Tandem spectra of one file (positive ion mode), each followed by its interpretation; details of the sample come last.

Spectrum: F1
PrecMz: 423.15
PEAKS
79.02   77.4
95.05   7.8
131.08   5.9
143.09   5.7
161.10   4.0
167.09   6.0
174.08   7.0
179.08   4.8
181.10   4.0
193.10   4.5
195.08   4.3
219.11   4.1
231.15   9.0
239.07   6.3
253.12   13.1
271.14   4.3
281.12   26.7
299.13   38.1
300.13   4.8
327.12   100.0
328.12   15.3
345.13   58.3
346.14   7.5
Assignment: Tentative composition C24H23O7+. A better scan would help confirm this. Confidence 0.55. Observed at 172 s.

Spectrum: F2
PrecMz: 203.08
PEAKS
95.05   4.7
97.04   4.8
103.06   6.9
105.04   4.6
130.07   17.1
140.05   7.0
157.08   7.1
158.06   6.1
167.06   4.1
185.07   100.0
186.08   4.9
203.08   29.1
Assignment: [M+H]+ of C11H10N2O2, probably Vasicinone, O=c1c2ccccc2nc2n1CCC2O. Confidence 0.86. Observed at 153 s.
Possible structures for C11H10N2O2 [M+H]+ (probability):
0.86 Vasicinone, O=c1c2ccccc2nc2n1CCC2O
0.14 not listed

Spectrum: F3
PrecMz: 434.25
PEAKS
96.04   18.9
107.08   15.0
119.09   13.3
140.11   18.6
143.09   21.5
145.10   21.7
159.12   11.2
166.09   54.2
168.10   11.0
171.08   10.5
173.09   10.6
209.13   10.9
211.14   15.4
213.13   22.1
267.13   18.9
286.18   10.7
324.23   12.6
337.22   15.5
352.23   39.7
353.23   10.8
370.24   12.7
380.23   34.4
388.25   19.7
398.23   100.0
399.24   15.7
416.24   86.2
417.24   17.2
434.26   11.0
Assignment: Likely formula C24H35NO6 ([M+H]+, ion C24H36NO6+). Confidence 0.89. Observed at 183 s.
Possible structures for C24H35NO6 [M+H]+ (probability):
0.44 Flavichalasine E, CC1=CC2C3C(C(O)C(=O)C24C(=O)NC(CC(C)C)C4C1C)C1(O)OC3(C)CCC1O
0.05 CC1=CC2C(O)C(C)=C(C)C3C(CC(C)C)NC(=O)C23OC(=O)C=CC(O)C(O)CC1
0.51 not listed

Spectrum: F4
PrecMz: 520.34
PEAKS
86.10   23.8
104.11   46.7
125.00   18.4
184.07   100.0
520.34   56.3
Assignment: Likely formula C26H50NO7P ([M+H]+, ion C26H51NO7P+). Likely class: Glycerophospholipids. A better scan would help confirm this. Confidence 0.89. Observed at 225 s.

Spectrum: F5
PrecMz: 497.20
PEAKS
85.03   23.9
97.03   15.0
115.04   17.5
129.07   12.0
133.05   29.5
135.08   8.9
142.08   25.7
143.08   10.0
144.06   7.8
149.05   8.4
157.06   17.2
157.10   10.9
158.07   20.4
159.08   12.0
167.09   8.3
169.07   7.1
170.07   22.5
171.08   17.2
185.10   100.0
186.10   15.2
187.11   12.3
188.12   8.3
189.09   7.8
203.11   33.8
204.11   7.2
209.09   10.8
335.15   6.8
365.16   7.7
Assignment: Tentative composition C24H33O11+. Confidence 0.81. Observed at 150 s.

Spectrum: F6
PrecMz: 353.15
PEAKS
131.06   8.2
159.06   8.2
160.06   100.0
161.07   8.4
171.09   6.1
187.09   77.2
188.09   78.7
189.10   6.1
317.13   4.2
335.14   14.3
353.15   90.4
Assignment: Tentative composition C20H21N2O4+. Confidence 0.55. Observed at 120 s.

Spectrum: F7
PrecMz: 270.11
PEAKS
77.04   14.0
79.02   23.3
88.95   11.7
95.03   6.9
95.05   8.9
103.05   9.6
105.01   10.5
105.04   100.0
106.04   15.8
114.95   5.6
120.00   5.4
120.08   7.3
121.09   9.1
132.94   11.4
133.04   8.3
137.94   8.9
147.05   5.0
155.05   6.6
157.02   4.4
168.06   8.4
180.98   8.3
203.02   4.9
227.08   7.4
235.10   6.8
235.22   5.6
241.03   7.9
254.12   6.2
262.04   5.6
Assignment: Tentative composition C16H16NO3+. Confidence 0.86. Observed at 177 s.

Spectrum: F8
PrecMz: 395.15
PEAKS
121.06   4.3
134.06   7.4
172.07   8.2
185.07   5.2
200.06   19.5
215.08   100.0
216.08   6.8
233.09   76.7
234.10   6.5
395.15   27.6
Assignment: Likely formula C18H22N2O8 ([M+H]+, ion C18H23N2O8+). Confidence 0.81. Observed at 127 s.

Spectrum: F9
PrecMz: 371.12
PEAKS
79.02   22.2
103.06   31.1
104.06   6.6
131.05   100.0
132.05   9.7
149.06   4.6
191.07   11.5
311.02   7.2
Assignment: Tentative composition C20H19O7+. A better scan would help confirm this. Confidence 0.71. Observed at 159 s.

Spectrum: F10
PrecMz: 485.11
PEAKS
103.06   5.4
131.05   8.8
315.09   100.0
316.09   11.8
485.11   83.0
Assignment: [M+Na]+ of C22H22O11; probably O=C(C=Cc1ccccc1)OCC1OC(OC(=O)c2cc(O)c(O)c(O)c2)C(O)C(O)C1O or a near isomer. Likely class: Tannins. Confidence 0.77. Observed at 159 s.
Possible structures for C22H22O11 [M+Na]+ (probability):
0.77 O=C(C=Cc1ccccc1)OCC1OC(OC(=O)c2cc(O)c(O)c(O)c2)C(O)C(O)C1O
0.11 2-Cinnamoyl-1-galloylglucose, O=C(C=Cc1ccccc1)OC1C(OC(=O)c2cc(O)c(O)c(O)c2)OC(CO)C(O)C1O
0.12 not listed

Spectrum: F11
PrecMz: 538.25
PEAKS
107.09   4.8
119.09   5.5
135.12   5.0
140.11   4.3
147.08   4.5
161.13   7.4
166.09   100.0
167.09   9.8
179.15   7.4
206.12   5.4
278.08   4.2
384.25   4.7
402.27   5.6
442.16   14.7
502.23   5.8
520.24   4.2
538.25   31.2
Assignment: Tentative composition C28H37NNaO8+. A better scan would help confirm this. Confidence 0.69. Observed at 188 s.

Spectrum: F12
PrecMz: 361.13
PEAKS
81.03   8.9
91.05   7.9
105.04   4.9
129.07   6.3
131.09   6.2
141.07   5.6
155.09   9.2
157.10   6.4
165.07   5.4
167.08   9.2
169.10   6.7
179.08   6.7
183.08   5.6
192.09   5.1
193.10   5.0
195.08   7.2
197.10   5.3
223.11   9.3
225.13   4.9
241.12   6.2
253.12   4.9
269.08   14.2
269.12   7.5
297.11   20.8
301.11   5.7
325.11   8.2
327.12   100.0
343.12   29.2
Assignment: Likely formula C19H20O7 ([M+H]+, ion C19H21O7+). Observed at 170 s.

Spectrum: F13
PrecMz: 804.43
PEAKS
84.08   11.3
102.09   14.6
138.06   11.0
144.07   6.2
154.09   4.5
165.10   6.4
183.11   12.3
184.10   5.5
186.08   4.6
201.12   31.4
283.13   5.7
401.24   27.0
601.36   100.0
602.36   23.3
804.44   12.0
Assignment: Likely formula C35H61N7O14 ([M+H]+, ion C35H62N7O14+). Confidence 0.80. Observed at 129 s.
Possible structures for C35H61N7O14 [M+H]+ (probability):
0.12 CC(=O)NC1C(ON2CCCCCNC(=O)CCC(=O)N(O)CCCCCNC(=O)CCC(=O)N(O)CCCCCNC(=O)CCC2=O)OC(CO)C(O)C1O (in silico)
0.88 not listed

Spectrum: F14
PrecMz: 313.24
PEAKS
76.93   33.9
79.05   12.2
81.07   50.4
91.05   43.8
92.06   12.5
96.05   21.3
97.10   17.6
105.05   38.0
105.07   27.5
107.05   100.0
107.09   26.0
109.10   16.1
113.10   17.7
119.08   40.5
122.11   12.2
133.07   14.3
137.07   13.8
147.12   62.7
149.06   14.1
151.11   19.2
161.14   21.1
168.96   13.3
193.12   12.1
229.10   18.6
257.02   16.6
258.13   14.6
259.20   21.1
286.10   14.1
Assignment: Tentative composition C18H33O4+. A better scan would help confirm this. Observed at 183 s.

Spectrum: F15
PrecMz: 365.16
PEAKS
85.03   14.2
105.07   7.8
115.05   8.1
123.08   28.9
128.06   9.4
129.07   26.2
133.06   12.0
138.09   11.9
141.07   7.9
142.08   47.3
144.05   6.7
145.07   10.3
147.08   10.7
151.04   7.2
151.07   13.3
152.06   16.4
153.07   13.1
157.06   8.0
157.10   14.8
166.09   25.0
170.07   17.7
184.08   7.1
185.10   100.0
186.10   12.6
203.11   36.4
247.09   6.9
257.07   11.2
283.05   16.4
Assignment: Tentative composition C19H25O7+. Confidence 0.88. Observed at 154 s.
Possible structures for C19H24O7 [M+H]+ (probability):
0.12 CC#CC#CC#CC=CCCC(CO)OC1OC(CO)C(O)C(O)C1O
0.07 C=C(CO)C(=O)OC1C2CC(C)(OC(C)=O)CC2C2C(=C)C(O)C3OC312
0.81 not listed

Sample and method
Mass spectrometer: Maxis II HD Bruker q-TOF
This injection: run type: standard
Dataset: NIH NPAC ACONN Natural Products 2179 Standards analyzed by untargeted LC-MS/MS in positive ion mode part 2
